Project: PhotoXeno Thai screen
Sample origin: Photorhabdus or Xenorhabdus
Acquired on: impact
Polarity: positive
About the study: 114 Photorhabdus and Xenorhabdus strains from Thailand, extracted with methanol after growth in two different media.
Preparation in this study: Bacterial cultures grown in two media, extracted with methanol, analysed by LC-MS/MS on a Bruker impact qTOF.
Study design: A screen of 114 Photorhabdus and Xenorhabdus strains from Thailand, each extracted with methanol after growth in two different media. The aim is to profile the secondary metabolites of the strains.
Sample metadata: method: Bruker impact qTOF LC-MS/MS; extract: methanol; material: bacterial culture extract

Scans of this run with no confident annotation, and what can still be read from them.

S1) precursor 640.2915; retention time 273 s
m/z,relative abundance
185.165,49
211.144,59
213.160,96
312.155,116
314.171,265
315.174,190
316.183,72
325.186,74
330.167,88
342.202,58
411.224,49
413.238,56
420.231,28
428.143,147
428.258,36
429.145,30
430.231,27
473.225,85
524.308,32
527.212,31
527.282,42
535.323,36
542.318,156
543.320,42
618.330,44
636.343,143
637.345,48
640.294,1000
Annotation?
Tentative composition C30H43N5NaO9+. This ion alone may not settle the call.
Peak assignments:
  185.165 = C10H21N2O+
  640.294 = C30H43N5NaO9+ precursor

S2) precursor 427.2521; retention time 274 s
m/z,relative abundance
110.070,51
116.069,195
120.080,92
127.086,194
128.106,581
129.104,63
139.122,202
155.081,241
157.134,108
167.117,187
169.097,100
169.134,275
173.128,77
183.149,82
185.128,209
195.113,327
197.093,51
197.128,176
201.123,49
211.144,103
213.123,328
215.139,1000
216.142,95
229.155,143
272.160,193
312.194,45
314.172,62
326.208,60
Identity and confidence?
Ion C20H35N4O6+, likely [M+H]+ of C20H34N4O6; structure open. A better scan would help confirm this.
Peak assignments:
  110.070 = C5H8N3+
  116.069 = C5H10NO2+
  127.086 = C6H11N2O+
  128.106 = C7H14NO+
  139.122 = C8H15N2+
  155.081 = C7H11N2O2+
  157.134 = C8H17N2O+
  167.117 = C9H15N2O+
  169.097 = C8H13N2O2+
  169.134 = C9H17N2O+
  173.128 = C8H17N2O2+
  183.149 = C10H19N2O+
  185.128 = C9H17N2O2+
  195.113 = C10H15N2O2+
  197.128 = C10H17N2O2+
  201.123 = C9H17N2O3+
  213.123 = C10H17N2O3+
  215.139 = C10H19N2O3+

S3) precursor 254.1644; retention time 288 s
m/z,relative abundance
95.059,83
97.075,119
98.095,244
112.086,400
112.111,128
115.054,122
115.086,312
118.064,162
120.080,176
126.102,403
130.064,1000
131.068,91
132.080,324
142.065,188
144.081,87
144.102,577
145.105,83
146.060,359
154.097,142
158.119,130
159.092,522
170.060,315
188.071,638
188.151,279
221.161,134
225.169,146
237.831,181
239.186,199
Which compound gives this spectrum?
Low-mass fragments fit 112.111 C7H14N+, 98.095 C6H12N+.

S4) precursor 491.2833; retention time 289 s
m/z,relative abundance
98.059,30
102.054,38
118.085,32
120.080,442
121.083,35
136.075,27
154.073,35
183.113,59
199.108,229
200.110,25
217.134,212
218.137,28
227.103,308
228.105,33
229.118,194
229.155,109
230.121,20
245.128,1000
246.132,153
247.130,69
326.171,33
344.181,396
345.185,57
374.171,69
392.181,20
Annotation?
Ion C25H39N4O6+, likely [M+H]+ of C25H38N4O6; structure open. Likely class: Carboxylic acids and derivatives. A better scan would help confirm this.
Peak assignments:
  183.113 = C9H15N2O2+
  199.108 = C9H15N2O3+
  217.134 = C13H17N2O+
  229.118 = C10H17N2O4+
  229.155 = C11H21N2O3+
  374.171 = C19H24N3O5+
Ranked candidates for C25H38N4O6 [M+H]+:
  0.42 tyrosyl-l-valyl-l-prolyl-l-leucine, CC(C)CC(NC(=O)C1CCCN1C(=O)C(NC(=O)C(N)Cc1ccc(O)cc1)C(C)C)C(=O)O
  0.08 CCC(C)C(NC(=O)C1CCCN1C(=O)C(NC(=O)C(N)Cc1ccc(O)cc1)C(C)C)C(=O)O (in silico)
  0.50 other

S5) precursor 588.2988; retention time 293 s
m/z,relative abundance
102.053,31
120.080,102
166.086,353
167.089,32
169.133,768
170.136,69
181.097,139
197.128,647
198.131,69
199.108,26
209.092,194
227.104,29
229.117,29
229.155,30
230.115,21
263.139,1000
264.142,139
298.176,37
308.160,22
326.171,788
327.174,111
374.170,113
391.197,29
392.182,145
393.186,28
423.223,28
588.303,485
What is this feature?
[M+H]+ of C29H41N5O8; probably CC(C)C(NC(=O)C1CCCN1)C(=O)NC(CCC(=O)O)C(=O)N1CCCC1C(=O)NC(Cc1ccccc1)C(=O)O or a near isomer. Likely class: Polypeptides.
Peak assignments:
  166.086 = C9H12NO2+
  169.133 = C9H17N2O+
  181.097 = C9H13N2O2+
  197.128 = C10H17N2O2+
  209.092 = C10H13N2O3+
  374.170 = C19H24N3O5+
  588.303 = C29H42N5O8+ precursor
Ranked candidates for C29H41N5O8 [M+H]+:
  0.80 CC(C)C(NC(=O)C1CCCN1)C(=O)NC(CCC(=O)O)C(=O)N1CCCC1C(=O)NC(Cc1ccccc1)C(=O)O
  0.20 other

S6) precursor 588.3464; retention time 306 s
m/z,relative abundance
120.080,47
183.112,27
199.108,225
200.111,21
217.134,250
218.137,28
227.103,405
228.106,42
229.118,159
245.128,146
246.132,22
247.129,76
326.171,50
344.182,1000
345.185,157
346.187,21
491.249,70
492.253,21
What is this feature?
Tentative composition C29H46N7O6+. A better scan would help confirm this.
Peak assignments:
  199.108 = C9H15N2O3+
  217.134 = C13H17N2O+
  245.128 = C14H17N2O2+

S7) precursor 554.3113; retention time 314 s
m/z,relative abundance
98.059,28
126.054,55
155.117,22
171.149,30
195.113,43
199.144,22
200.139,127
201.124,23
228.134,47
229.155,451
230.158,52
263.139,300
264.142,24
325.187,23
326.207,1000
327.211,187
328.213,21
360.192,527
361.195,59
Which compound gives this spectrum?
Ion C26H44N5O8+, likely [M+H]+ of C26H43N5O8; structure open. Likely class: Polypeptides. A better scan would help confirm this.
Peak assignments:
  126.054 = C6H8NO2+
  195.113 = C10H15N2O2+
  200.139 = C9H18N3O2+
  229.155 = C11H21N2O3+
Ranked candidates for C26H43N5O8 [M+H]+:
  0.07 CCC(C)C(NC(=O)C1CCCN1C(=O)C1CCCN1C(=O)C(NC(=O)C(N)CC(=O)O)C(C)CC)C(=O)O (in silico)
  0.03 CCC(C)C(NC(=O)C(N)CC(=O)O)C(=O)N1CCCC1C(=O)N1CCCC1C(=O)NC(CC(C)C)C(=O)O (in silico)
  0.90 other

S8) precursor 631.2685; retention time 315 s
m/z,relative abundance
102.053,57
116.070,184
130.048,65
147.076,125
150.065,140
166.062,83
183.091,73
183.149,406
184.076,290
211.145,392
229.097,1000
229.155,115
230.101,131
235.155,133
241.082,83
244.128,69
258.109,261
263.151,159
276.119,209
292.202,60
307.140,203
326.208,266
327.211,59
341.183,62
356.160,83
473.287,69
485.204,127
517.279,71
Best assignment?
Low-mass fragments fit 116.070 C5H10NO2+, 102.053 C4H8NO2+.

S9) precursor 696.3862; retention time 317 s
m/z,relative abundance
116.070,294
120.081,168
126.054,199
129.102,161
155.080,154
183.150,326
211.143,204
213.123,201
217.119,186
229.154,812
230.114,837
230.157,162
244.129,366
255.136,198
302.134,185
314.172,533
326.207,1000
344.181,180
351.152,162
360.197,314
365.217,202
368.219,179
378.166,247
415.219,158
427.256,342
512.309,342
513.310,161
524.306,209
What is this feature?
Low-mass fragments fit 116.070 C5H10NO2+.

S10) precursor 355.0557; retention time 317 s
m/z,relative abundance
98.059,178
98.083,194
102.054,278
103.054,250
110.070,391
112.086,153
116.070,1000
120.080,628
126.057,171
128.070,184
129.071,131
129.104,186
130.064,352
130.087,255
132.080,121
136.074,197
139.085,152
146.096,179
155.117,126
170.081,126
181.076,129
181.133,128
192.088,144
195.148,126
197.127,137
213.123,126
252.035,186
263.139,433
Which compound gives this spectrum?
Low-mass fragments fit 116.070 C5H10NO2+, 102.054 C4H8NO2+.

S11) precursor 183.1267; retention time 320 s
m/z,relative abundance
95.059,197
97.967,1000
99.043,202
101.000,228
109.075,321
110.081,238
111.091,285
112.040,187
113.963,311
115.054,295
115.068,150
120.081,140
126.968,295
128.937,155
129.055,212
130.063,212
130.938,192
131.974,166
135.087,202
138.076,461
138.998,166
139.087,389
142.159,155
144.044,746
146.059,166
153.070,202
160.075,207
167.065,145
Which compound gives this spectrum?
Low-mass fragments fit 112.040 C5H6NO2+.

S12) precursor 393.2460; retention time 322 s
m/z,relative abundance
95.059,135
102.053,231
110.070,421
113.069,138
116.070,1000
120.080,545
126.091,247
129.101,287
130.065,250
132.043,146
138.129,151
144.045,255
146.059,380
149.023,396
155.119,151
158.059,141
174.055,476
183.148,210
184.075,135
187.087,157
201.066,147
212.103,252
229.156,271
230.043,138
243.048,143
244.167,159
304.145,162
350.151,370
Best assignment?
Low-mass fragments fit 116.070 C5H10NO2+, 102.053 C4H8NO2+.

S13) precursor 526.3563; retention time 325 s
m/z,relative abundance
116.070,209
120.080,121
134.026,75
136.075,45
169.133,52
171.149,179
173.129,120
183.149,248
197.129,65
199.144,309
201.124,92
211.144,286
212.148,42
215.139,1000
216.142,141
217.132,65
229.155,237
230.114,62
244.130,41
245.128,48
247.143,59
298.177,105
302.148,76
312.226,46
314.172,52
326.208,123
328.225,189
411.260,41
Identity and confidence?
Ion C26H48N5O6+, likely [M+H]+ of C26H47N5O6; structure open.
Peak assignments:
  116.070 = C5H10NO2+
  136.075 = C8H10NO+
  169.133 = C9H17N2O+
  171.149 = C9H19N2O+
  173.129 = C8H17N2O2+
  183.149 = C10H19N2O+
  199.144 = C10H19N2O2+
  201.124 = C9H17N2O3+
  211.144 = C11H19N2O2+
  215.139 = C10H19N2O3+
  217.132 = C13H17N2O+
  245.128 = C14H17N2O2+
  247.143 = C14H19N2O2+
  298.177 = C14H24N3O4+
  312.226 = C16H30N3O3+
  314.172 = C14H24N3O5+
  326.208 = C16H28N3O4+
  328.225 = C16H30N3O4+

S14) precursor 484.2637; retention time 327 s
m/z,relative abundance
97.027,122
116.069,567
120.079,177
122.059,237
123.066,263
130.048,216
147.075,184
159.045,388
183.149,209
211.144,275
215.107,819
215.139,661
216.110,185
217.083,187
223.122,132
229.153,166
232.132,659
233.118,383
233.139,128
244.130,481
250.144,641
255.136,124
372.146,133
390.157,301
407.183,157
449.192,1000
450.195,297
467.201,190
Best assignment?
Low-mass fragments fit 116.069 C5H10NO2+.

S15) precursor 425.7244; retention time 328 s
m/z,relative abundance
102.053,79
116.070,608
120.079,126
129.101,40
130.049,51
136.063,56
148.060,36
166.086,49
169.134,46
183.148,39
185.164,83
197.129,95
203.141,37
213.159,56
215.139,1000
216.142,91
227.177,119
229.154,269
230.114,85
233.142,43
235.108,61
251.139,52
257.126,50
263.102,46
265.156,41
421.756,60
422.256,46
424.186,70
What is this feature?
Low-mass fragments fit 116.070 C5H10NO2+, 102.053 C4H8NO2+.

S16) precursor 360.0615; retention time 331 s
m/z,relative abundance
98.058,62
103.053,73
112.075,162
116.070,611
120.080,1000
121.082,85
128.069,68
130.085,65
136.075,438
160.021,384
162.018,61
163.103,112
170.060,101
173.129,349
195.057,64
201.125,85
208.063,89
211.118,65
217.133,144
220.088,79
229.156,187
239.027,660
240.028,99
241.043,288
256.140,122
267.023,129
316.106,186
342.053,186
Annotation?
[M+H]+ of C16H13N3O5S; best candidate, uncertain: Indolokine A8, O=C(O)CNC(=O)C1=NC(C(=O)O)=C(c2c[nH]c3ccccc23)SC1. Likely class: Carboxylic acids and derivatives. A better scan would help confirm this.
Peak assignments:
  98.058 = C5H8NO+
  103.053 = C8H7+
  136.075 = C8H10NO+
  239.027 = C13H7N2OS+
  241.043 = C13H9N2OS+
  342.053 = C16H12N3O4S+
Ranked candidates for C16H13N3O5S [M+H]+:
  0.67 Indolokine A8, O=C(O)CNC(=O)C1=NC(C(=O)O)=C(c2c[nH]c3ccccc23)SC1
  0.33 other

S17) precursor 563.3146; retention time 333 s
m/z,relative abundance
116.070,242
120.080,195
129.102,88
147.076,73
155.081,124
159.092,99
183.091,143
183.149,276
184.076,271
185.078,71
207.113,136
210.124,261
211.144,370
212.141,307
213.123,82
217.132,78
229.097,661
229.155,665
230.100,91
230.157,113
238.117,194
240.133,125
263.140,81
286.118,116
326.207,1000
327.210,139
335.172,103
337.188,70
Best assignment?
Low-mass fragments fit 116.070 C5H10NO2+.

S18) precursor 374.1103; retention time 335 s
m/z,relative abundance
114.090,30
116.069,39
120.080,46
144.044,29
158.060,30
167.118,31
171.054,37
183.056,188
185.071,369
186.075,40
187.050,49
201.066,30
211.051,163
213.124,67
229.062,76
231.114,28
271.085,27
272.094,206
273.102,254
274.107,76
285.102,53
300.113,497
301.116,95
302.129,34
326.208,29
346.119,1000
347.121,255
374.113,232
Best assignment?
Tentative formulas, best first: C21H16N3O4+ (90% of fragment height). Neutral losses: CO to 346.119, C2H2O3 to 300.113.

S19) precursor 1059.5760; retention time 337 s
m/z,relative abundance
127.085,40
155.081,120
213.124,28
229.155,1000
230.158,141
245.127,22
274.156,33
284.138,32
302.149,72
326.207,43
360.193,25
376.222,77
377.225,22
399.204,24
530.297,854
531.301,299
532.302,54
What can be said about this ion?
Composition C54H79N10O12+; not identified further.
